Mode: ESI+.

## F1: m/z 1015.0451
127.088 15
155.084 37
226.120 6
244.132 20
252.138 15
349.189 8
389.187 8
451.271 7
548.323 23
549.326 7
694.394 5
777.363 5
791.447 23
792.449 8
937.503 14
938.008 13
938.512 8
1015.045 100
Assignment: Fragments with one fitting formula: 127.088 C6H11N2O+. Eluted at 3.0 min.

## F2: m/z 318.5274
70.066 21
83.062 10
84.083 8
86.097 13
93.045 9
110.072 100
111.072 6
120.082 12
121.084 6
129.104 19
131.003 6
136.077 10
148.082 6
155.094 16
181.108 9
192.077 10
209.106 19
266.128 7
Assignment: Fragments with one fitting formula: 86.097 C5H12N+, 83.062 C4H7N2+, 70.066 C4H8N+. Eluted at 3.0 min.

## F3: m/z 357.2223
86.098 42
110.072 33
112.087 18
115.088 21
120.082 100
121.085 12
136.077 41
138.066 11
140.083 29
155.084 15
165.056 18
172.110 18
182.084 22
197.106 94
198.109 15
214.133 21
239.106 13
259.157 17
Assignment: Fragments with one fitting formula: 120.082 C8H10N+, 115.088 C5H11N2O+, 86.098 C5H12N+. Ranked ion formulas (unconfirmed): C18H33N2O3S+ 0.17. Eluted at 3.1 min.

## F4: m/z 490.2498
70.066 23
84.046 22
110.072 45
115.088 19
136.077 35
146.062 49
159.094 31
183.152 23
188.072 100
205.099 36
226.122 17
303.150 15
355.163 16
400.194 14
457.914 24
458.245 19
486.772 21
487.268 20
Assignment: Fragments with one fitting formula: 136.077 C8H10NO+, 115.088 C5H11N2O+, 84.046 C4H6NO+, 70.066 C4H8N+. Eluted at 3.2 min.

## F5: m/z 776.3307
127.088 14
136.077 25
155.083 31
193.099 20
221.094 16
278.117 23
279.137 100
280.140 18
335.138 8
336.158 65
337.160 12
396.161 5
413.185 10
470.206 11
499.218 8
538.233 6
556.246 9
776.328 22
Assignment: Ion C38H46N7O11+, likely [M+H]+ of C38H45N7O11; structure open. Eluted at 3.3 min.
Ranked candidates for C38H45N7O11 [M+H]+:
NCC(=O)NC(Cc1ccc(O)cc1)C(=O)NCC(=O)NC(Cc1ccc(O)cc1)C(=O)NCC(=O)N1CCCC1C(=O)NC(Cc1ccc(O)cc1)C(=O)O (in silico) 0.08
NC(Cc1ccc(O)cc1)C(=O)NCC(=O)NCC(=O)NC(Cc1ccc(O)cc1)C(=O)NCC(=O)N1CCCC1C(=O)NC(Cc1ccc(O)cc1)C(=O)O (in silico) 0.06
none of these 0.86
Peak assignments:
127.088 C6H11N2O+
136.077 C8H10NO+
193.099 C10H13N2O2+
221.094 C11H13N2O3+
776.328 C38H46N7O11+ (precursor)

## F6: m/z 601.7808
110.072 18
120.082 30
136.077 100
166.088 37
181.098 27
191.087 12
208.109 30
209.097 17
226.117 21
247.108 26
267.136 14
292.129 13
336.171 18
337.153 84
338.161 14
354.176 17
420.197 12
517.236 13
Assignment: Fragments with one fitting formula: 136.077 C8H10NO+, 120.082 C8H10N+. Eluted at 3.5 min.

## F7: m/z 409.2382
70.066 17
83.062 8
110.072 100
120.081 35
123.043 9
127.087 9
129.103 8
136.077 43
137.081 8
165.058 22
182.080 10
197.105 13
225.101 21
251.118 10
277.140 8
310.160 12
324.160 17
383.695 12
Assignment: Fragments with one fitting formula: 120.081 C8H10N+, 83.062 C4H7N2+, 70.066 C4H8N+. Eluted at 3.5 min.

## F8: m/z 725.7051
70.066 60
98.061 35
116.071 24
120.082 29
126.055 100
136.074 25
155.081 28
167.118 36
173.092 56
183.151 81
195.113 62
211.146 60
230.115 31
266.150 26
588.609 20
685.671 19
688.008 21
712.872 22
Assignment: Fragments with one fitting formula: 120.082 C8H10N+, 116.071 C5H10NO2+, 70.066 C4H8N+. Eluted at 4.1 min.

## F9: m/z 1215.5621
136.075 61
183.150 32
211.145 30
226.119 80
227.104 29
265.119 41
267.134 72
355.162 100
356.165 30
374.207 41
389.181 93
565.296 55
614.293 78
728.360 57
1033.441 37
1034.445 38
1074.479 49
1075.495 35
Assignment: Unassigned. Eluted at 4.3 min.

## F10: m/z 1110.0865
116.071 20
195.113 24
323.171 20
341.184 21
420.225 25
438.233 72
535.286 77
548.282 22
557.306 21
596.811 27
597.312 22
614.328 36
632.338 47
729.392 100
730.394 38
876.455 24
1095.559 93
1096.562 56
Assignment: Fragments with one fitting formula: 116.071 C5H10NO2+. Eluted at 4.4 min.

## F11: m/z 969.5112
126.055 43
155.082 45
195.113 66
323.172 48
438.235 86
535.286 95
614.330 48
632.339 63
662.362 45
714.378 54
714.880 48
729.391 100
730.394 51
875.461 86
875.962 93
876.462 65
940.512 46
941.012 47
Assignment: Unassigned. Eluted at 4.4 min.

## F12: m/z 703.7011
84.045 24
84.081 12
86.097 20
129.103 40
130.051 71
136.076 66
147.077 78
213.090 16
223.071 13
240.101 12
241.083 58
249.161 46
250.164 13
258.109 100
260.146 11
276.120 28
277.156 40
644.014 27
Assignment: Fragments with one fitting formula: 130.051 C5H8NO3+, 86.097 C5H12N+, 84.081 C5H10N+, 84.045 C4H6NO+. Eluted at 4.6 min.

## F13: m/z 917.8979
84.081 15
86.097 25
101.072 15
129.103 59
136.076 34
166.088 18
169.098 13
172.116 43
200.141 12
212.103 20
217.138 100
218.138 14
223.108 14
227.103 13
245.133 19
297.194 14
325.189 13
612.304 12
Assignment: Fragments with one fitting formula: 101.072 C4H9N2O+, 86.097 C5H12N+, 84.081 C5H10N+. Eluted at 4.6 min.

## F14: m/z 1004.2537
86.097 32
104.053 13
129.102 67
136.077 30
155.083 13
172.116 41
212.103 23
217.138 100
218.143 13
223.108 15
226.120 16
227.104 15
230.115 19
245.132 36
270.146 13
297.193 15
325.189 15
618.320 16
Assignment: Fragments with one fitting formula: 86.097 C5H12N+. Eluted at 4.7 min.

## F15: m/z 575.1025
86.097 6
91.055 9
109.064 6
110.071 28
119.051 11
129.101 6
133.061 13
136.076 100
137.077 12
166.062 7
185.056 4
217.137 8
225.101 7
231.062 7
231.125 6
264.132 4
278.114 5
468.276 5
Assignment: Fragments with one fitting formula: 91.055 C7H7+, 86.097 C5H12N+. Eluted at 4.7 min.

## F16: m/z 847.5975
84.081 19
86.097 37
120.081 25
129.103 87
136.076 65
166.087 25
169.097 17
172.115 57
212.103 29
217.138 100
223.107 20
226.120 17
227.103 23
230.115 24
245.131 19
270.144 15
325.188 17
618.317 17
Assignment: Fragments with one fitting formula: 120.081 C8H10N+, 86.097 C5H12N+, 84.081 C5H10N+. Eluted at 4.7 min.

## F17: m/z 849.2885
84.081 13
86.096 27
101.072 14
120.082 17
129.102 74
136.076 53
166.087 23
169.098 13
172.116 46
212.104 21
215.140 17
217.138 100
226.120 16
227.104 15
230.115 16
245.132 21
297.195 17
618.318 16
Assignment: Fragments with one fitting formula: 120.082 C8H10N+, 101.072 C4H9N2O+, 86.096 C5H12N+, 84.081 C5H10N+. Eluted at 4.7 min.

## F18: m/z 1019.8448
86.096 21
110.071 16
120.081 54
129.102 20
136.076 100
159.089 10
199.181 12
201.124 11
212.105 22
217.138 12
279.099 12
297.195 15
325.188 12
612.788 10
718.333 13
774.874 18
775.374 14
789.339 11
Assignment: Fragments with one fitting formula: 120.081 C8H10N+, 86.096 C5H12N+. Eluted at 4.7 min.

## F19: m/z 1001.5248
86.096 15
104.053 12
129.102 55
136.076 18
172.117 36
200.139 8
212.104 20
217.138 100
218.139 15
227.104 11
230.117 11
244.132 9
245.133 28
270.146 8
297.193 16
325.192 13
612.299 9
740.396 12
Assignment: Fragments with one fitting formula: 86.096 C5H12N+. Eluted at 4.8 min.

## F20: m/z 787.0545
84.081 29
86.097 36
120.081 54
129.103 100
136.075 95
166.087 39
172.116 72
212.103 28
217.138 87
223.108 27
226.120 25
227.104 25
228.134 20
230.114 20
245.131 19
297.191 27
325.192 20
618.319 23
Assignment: Fragments with one fitting formula: 86.097 C5H12N+, 84.081 C5H10N+. Eluted at 4.8 min.

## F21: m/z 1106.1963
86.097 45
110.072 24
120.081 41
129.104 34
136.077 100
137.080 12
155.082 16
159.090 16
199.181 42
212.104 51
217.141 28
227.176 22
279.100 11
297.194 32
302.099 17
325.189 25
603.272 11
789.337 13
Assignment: Fragments with one fitting formula: 129.104 C6H13N2O+, 86.097 C5H12N+. Eluted at 4.8 min.

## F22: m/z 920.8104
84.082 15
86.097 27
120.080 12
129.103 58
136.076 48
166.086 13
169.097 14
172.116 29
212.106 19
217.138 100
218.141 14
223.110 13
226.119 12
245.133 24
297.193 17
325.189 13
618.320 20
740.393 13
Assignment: Fragments with one fitting formula: 86.097 C5H12N+, 84.082 C5H10N+. Eluted at 4.8 min.

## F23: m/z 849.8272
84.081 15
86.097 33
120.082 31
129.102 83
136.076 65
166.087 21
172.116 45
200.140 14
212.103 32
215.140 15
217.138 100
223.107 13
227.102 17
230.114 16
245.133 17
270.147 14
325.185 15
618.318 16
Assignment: Fragments with one fitting formula: 120.082 C8H10N+, 86.097 C5H12N+, 84.081 C5H10N+. Eluted at 4.8 min.

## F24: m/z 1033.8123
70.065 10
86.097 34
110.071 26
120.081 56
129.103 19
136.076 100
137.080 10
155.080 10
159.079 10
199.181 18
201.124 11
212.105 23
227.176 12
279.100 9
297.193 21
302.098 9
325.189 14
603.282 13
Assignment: Fragments with one fitting formula: 86.097 C5H12N+, 70.065 C4H8N+. Eluted at 4.8 min.

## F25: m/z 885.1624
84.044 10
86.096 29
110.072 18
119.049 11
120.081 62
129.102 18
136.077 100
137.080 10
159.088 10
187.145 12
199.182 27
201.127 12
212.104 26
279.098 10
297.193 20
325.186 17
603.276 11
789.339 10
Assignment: Fragments with one fitting formula: 120.081 C8H10N+, 86.096 C5H12N+. Eluted at 4.9 min.

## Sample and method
Sample origin: Homo sapiens
Acquired on: maXis
Study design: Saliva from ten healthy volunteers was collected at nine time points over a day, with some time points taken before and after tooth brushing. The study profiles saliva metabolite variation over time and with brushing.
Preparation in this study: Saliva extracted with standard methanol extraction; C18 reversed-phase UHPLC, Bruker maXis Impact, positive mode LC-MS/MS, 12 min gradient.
This injection: method: Vials; material: saliva; extract: methanol; time: time point 4
Dataset: SEED - Saliva Metabolomics
